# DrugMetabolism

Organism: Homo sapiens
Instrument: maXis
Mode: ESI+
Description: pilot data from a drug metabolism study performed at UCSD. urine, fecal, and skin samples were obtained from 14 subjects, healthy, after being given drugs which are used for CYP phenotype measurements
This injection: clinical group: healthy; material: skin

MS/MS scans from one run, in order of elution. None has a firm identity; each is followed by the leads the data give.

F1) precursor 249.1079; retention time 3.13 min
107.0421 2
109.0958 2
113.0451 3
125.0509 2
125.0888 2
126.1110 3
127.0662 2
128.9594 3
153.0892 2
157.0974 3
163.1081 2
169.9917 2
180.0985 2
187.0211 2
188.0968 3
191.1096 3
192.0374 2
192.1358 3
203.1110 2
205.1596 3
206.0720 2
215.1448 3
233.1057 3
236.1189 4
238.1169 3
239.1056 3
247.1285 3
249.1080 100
Neutral losses: C3H2O3 to 163.1081. Ion formula C12H18NaO4+; adduct and structure open. This ion alone may not settle the call.

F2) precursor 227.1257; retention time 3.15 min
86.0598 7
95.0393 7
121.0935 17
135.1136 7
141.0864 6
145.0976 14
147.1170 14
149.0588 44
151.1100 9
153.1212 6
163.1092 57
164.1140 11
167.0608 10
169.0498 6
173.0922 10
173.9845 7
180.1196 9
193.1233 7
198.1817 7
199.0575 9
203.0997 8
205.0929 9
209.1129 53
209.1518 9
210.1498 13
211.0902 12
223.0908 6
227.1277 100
Neutral losses: H2O to 209.1129, 3 H2O to 173.0922, CH2O2 + H2O to 163.1092. Ion formula C12H19O4+; adduct and structure open. A better scan would help confirm this.

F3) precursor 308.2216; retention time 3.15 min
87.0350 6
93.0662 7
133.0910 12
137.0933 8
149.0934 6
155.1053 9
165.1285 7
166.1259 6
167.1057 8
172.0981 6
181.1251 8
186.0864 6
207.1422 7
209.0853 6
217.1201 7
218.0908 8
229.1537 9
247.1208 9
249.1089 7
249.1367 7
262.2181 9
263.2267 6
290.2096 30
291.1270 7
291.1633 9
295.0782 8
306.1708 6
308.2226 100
Neutral losses: H2O to 290.2096. Main product ions: 290.2096 C18H28NO2+, 262.2181 C17H28NO+, 167.1057 C10H15O2+, 155.1053 C9H15O2+. Best ion formula, uncertain: C18H30NO3+.

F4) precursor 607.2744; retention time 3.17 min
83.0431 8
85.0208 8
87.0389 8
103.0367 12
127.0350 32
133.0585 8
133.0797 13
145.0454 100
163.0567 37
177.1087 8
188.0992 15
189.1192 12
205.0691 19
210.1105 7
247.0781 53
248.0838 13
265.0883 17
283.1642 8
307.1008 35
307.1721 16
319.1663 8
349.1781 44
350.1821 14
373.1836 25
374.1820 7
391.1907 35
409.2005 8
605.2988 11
Ion C31H43O12+, likely [M+H]+ of C31H42O12; structure open.

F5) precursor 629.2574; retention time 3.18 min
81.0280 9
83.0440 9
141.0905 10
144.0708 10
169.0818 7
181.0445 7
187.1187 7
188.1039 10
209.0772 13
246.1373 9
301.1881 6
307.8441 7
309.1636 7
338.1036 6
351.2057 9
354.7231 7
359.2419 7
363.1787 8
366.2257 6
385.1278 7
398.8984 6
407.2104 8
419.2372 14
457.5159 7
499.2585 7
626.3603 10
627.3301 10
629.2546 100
Best ion formula, uncertain: C33H41O12+. A better scan would help confirm this.

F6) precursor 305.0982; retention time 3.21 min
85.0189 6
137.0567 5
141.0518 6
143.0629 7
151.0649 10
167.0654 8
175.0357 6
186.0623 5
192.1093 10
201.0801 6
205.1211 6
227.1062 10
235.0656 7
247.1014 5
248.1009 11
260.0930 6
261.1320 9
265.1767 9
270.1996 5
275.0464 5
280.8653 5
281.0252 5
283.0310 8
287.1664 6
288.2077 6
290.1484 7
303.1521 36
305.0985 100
No annotation.

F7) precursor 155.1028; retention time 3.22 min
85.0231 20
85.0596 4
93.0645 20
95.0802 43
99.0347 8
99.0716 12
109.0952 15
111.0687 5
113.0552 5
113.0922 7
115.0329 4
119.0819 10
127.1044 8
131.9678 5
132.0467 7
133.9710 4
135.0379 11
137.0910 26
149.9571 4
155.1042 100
Neutral losses: H2O to 137.0910, 2 H2O to 119.0819, C2H2O to 113.0922, C2H4O2 to 95.0802. Best ion formula, uncertain: C7H16NaO2+. A better scan would help confirm this.

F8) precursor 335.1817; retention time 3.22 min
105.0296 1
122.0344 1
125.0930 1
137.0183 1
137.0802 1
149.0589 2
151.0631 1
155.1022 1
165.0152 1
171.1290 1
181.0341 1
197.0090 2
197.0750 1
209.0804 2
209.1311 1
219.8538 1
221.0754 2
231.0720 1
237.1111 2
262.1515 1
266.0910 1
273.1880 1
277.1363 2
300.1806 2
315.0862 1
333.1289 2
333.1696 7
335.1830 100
Best ion formula, uncertain: C17H28NaO5+. This ion alone may not settle the call.

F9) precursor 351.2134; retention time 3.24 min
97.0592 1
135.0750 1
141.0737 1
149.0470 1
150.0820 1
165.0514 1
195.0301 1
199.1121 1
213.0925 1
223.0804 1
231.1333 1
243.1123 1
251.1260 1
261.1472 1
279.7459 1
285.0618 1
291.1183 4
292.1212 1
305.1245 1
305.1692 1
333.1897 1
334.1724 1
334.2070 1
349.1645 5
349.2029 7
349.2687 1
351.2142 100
Neutral losses: C2H6O to 305.1692. Best ion formula, uncertain: C18H32NaO5+. A better scan would help confirm this.

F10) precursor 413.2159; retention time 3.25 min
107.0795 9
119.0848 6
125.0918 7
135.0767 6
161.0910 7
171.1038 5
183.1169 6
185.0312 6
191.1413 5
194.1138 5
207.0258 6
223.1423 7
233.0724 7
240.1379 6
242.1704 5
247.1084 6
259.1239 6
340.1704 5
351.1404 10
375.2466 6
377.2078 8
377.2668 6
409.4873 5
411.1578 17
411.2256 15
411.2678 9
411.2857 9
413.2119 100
Ion formula C19H34NaO8+; adduct and structure open. This ion alone may not settle the call.

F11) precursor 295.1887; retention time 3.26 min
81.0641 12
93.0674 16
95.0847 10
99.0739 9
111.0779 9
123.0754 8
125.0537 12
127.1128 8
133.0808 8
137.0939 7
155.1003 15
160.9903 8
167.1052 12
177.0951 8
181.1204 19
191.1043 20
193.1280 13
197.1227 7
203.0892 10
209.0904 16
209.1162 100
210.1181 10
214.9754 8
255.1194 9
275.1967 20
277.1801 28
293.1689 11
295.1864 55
Best ion formula, uncertain: C17H27O4+. A better scan would help confirm this. (p = 0.89)

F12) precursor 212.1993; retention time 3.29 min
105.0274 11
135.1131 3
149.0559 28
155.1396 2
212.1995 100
Best ion formula, uncertain: C13H26NO+. Possibly formed in the source.

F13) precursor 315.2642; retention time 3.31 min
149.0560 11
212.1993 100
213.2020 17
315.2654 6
Tentatively carboxymethyl-[3-(decanoylamino)propyl]-dimethylazanium, CCCCCCCCCC(=O)NCCC[N+](C)(C)CC(=O)O (C17H34N2O3, [M+H]+). A better scan would help confirm this. (p = 0.68).
Candidates for C17H35N2O3 [M+H]+, with the chance of each: carboxymethyl-[3-(decanoylamino)propyl]-dimethylazanium, CCCCCCCCCC(=O)NCCC[N+](C)(C)CC(=O)O (68%); not listed (32%)

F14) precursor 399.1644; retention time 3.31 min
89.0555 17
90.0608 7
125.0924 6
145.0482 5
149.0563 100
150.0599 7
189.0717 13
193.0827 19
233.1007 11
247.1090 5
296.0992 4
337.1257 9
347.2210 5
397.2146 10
Ion formula C19H27O9+; adduct and structure open. A better scan would help confirm this. Much of the strong signal is not assigned to this ion.

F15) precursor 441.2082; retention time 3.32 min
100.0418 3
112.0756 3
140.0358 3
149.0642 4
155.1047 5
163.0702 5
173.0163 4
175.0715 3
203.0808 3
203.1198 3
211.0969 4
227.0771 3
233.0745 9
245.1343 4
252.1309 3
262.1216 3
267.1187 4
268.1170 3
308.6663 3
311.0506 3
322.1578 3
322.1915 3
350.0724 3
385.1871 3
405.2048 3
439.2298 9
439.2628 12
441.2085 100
Ion formula C20H34NaO9+; adduct and structure open. A better scan would help confirm this.

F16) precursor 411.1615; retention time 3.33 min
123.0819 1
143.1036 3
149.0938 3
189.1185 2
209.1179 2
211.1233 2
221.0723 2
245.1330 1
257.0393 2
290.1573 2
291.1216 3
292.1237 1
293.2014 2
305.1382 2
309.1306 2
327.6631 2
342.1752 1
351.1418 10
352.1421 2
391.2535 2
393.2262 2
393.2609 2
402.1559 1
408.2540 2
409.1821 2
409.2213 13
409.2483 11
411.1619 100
Neutral losses: C2H4O2 to 351.1418. Best ion formula, uncertain: C18H28NaO9+.

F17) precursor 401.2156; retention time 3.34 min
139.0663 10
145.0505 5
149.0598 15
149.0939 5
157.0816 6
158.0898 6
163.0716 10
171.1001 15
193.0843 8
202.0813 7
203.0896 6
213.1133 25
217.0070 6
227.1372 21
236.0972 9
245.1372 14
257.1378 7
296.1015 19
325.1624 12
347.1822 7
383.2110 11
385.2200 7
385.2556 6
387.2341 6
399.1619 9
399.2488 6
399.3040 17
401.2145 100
Neutral losses: 3 H2O to 347.1822. Best ion formula, uncertain: C20H33O8+. This ion alone may not settle the call.

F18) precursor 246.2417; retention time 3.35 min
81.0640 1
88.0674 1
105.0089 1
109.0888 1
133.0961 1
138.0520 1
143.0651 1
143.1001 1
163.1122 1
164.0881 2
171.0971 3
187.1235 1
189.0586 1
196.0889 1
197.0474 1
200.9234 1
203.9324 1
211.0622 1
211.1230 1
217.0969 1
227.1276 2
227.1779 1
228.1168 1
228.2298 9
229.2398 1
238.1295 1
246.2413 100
Neutral losses: H2O to 228.2298. Best ion formula, uncertain: C14H32NO2+.

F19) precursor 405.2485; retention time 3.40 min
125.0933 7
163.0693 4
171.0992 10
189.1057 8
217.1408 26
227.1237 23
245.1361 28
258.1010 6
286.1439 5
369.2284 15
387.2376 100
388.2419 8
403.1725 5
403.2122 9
Neutral losses: H2O to 387.2376, 2 H2O to 369.2284. Fragments: 387.2376 C20H35O7+, 369.2284 C20H33O6+, 245.1361 C12H21O5+, 217.1408 C11H21O4+. Best ion formula, uncertain: C20H37O8+.
